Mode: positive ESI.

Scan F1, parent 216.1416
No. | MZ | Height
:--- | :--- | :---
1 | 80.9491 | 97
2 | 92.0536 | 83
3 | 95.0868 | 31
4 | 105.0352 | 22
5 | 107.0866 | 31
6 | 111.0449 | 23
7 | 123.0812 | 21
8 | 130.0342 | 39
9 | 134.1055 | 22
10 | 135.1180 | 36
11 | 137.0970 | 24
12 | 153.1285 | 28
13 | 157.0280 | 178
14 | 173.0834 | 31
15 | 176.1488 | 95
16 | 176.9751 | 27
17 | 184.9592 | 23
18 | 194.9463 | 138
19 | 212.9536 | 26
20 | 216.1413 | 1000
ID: No annotation. Retention time: 3.7 min.

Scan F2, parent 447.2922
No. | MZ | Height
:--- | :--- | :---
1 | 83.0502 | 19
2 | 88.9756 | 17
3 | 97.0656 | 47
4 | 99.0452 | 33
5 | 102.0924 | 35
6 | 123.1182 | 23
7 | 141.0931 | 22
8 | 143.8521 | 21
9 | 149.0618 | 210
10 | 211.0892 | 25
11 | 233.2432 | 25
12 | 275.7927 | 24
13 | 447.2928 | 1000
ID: Tentative composition C21H44NaO8+. This ion alone may not settle the call. Retention time: 3.6 min.

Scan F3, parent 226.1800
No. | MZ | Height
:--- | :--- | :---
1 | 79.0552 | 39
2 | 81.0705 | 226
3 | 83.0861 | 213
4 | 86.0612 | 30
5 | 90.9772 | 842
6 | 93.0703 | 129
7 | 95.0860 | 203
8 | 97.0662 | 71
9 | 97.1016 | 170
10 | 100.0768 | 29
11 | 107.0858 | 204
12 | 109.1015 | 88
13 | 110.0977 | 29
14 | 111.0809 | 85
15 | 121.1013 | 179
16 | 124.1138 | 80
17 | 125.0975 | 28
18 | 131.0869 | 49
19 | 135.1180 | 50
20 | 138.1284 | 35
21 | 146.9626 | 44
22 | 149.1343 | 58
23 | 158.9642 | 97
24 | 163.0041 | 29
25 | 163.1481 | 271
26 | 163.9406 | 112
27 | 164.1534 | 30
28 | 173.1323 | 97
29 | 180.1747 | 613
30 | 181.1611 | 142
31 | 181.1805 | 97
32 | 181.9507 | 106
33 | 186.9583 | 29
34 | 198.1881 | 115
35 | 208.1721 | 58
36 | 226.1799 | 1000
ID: Composition C13H24NO2+; not identified further. Estimated probability 1.00. Retention time: 3.7 min.
Peaks: 79.0552 = C6H7+ (loss of C7H17NO2); 81.0705 = C6H9+ (loss of C7H15NO2); 83.0861 = C6H11+ (loss of C7H13NO2); 93.0703 = C7H9+ (loss of C6H15NO2); 95.0860 = C7H11+ (loss of C6H13NO2); 97.1016 = C7H13+ (loss of C6H11NO2); 107.0858 = C8H11+ (loss of C5H13NO2); 109.1015 = C8H13+ (loss of C5H11NO2); 111.0809 = C7H11O+ (loss of C6H13NO); 121.1013 = C9H13+ (loss of C4H11NO2); 131.0869 = C10H11+ (loss of C3H13NO2); 135.1180 = C10H15+ (loss of C3H9NO2); 138.1284 = C9H16N+ (loss of C4H8O2); 163.1481 = C12H19+ (loss of CH5NO2); 173.1323 = C13H17+ (loss of 2 H2O + NH3); 180.1747 = C12H22N+ (loss of CH2O2); 226.1799 = precursor

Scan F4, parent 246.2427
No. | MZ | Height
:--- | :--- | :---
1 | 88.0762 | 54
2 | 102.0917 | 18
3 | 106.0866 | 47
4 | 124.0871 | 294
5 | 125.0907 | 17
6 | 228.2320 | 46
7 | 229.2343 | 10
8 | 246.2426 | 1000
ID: Composition C14H32NO2+; not identified further. Retention time: 3.7 min.

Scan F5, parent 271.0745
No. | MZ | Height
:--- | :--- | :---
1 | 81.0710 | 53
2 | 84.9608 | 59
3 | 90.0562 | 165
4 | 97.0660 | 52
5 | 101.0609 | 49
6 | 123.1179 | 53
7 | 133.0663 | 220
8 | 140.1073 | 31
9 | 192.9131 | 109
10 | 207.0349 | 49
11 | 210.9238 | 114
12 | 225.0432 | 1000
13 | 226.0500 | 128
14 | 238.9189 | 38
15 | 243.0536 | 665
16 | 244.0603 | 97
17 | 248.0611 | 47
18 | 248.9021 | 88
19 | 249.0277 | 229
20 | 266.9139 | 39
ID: Likely siloxane background ion. Estimated probability 0.95. Retention time: 3.7 min.

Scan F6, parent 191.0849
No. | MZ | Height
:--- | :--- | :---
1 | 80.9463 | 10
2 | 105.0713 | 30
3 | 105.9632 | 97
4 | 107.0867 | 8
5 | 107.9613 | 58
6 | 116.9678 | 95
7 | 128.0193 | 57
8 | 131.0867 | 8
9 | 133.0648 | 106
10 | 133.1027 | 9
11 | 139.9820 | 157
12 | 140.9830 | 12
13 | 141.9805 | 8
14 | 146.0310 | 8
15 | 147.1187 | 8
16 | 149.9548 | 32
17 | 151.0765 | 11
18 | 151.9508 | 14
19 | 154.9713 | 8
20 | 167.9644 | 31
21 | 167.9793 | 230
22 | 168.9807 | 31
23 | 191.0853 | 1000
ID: Tentative composition C15H11+. May be an in-source fragment. Retention time: 3.8 min.

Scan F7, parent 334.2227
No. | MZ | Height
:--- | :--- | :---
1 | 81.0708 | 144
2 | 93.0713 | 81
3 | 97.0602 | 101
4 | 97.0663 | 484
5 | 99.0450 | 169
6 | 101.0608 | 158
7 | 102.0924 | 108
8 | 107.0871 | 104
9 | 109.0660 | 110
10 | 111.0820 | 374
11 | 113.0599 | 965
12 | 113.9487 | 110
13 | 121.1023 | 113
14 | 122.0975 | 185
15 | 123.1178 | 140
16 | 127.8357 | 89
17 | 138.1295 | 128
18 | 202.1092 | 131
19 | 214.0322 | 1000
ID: Tentative composition C16H32NO6+. This scan alone may not settle the call. Retention time: 3.6 min.

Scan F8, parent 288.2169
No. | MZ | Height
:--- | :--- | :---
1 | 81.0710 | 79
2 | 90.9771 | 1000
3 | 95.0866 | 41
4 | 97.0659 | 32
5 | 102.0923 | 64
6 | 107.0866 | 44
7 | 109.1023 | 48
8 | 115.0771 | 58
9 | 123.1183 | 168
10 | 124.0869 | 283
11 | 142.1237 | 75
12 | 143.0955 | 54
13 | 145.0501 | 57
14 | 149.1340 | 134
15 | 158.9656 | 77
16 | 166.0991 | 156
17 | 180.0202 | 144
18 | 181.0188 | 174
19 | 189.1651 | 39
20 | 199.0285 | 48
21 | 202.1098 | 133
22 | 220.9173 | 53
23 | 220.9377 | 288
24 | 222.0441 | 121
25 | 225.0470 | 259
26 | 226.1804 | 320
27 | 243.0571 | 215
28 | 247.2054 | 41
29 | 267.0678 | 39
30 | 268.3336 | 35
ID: Tentative composition C15H30NO4+. Much of the strong signal is not assigned to this ion. Retention time: 3.7 min.

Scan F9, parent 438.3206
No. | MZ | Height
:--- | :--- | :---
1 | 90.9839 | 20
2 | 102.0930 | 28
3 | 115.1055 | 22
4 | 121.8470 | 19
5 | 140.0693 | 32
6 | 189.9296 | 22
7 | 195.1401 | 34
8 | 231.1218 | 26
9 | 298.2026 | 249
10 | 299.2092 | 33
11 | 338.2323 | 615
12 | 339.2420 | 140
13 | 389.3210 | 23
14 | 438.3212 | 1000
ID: Tentative composition C25H44NO5+. This ion alone may not settle the call. Estimated probability 0.52. Retention time: 3.8 min.
Peaks: 298.2026 = C16H28NO4+ (loss of C9H16O); 338.2323 = C19H32NO4+ (loss of C6H12O); 339.2420 = C19H33NO4+•; 438.3212 = precursor

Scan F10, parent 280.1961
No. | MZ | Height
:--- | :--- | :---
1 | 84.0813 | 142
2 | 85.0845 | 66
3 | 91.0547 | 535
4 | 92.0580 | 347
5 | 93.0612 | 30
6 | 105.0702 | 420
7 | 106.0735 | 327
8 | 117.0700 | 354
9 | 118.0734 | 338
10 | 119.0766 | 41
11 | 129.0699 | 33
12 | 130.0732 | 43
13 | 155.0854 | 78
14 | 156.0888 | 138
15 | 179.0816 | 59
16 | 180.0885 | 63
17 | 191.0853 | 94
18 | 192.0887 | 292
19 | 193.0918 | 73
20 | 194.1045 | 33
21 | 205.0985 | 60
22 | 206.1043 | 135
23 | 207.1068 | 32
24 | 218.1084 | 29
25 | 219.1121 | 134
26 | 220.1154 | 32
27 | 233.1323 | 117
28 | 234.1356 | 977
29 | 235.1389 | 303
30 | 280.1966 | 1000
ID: No annotation. Retention time: 3.8 min.

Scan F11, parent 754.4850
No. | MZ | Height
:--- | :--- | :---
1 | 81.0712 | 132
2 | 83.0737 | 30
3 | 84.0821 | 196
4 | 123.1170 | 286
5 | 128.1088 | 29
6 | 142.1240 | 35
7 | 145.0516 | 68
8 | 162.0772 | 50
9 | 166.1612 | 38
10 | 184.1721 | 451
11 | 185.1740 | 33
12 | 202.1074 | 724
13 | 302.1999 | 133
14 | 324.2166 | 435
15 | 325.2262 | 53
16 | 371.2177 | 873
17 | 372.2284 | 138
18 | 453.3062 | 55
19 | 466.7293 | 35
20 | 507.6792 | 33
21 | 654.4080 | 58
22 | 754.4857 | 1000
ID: By mass alone: 145.0516 C7H5N4+, 123.1170 C9H15+. Retention time: 3.8 min.

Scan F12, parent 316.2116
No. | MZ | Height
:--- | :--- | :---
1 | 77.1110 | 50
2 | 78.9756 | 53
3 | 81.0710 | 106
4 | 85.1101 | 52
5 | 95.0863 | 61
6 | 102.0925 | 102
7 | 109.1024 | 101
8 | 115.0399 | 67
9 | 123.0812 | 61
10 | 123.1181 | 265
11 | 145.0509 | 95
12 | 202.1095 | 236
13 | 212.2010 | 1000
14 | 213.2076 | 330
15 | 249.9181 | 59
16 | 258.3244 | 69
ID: Tentative composition C16H30NO5+. This scan alone may not settle the call. Estimated probability 0.82. Retention time: 3.6 min.
Peaks: 81.0710 = C6H9+; 95.0863 = C7H11+; 102.0925 = C5H12NO+; 109.1024 = C8H13+; 115.0399 = C5H7O3+; 123.0812 = C8H11O+ (loss of C8H19NO4); 123.1181 = C9H15+ (loss of C7H15NO5); 212.2010 = C13H26NO+ (loss of C3H4O4)

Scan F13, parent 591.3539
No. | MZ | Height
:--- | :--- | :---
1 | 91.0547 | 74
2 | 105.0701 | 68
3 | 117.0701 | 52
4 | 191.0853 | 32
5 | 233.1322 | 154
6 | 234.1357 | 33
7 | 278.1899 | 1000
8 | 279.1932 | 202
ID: By mass alone: 117.0701 C9H9+, 105.0701 C8H9+, 91.0547 C7H7+. Retention time: 3.8 min.

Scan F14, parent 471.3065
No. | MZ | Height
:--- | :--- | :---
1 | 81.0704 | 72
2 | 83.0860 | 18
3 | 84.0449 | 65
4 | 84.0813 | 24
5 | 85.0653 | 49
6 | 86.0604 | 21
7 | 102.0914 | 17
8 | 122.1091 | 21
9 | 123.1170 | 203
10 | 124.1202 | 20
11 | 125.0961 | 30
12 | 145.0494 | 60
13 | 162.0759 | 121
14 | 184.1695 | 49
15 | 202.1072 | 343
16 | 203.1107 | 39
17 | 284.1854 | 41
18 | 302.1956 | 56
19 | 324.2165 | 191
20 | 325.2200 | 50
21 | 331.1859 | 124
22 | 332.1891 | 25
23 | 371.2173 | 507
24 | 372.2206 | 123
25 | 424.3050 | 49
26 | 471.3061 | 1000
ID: Tentative composition C24H43N2O7+. Estimated probability 0.78. Retention time: 3.7 min.
Peaks: 81.0704 = C6H9+; 84.0449 = C4H6NO+; 84.0813 = C5H10N+; 85.0653 = C5H9O+; 86.0604 = C4H8NO+; 123.1170 = C9H15+; 125.0961 = C8H13O+; 145.0494 = C6H9O4+; 162.0759 = C6H12NO4+; 184.1695 = C11H22NO+; 202.1072 = C9H16NO4+; 284.1854 = C15H26NO4+ (loss of C9H17NO3); 324.2165 = C18H30NO4+ (loss of C6H13NO3); 331.1859 = C15H27N2O6+ (loss of C9H16O); 371.2173 = C18H31N2O6+ (loss of C6H12O); 471.3061 = precursor

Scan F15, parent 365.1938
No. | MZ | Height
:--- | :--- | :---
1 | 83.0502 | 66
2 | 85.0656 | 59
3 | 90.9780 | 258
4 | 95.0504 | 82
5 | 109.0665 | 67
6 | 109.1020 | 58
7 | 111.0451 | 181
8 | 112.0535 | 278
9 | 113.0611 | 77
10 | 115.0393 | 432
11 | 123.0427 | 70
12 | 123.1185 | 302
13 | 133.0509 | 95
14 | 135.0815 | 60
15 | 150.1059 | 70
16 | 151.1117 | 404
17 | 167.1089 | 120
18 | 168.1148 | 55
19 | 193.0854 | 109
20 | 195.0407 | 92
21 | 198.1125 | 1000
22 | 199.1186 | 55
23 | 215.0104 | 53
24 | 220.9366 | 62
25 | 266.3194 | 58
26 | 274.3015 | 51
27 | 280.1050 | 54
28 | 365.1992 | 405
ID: Tentative composition C18H30NaO6+. This scan alone may not settle the call. Retention time: 3.7 min.

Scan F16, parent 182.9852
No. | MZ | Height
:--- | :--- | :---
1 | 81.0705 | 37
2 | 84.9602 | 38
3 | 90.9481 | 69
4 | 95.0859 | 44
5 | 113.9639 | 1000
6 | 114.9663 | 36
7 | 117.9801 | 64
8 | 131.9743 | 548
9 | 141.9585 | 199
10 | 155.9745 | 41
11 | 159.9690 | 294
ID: Likely inorganic or metal-containing ion. Estimated probability 0.80. Retention time: 3.7 min.

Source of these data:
Listed for the study as a whole: Homo sapiens, environmental samples
Acquired on: Orbitrap (Q-Exactive)
Study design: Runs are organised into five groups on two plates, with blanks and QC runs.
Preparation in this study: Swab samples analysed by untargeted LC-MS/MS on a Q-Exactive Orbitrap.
Sample: material: swab
